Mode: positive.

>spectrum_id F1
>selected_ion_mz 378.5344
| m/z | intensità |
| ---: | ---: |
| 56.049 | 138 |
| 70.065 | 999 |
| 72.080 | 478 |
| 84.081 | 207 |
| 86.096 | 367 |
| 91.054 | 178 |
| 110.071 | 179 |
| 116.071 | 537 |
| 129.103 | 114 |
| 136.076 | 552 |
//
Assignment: Fragments with one fitting formula: 136.076 C8H10NO+, 110.071 C5H8N3+, 91.054 C7H7+, 86.096 C5H12N+, 84.081 C5H10N+, 72.080 C4H10N+, 70.065 C4H8N+, 56.049 C3H6N+. RT 6.6 min.

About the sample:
Sample origin: Pseudomonas aeruginosa
MS platform: timsTOF Pro
Extract: methanol
Time: grown to OD600 about 2
Material: bacterial cell pellet
Strain: isolate F2030
Medium: LB medium
Method: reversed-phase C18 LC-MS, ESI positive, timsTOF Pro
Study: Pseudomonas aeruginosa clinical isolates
Tags: Pseudomonas aeruginosa
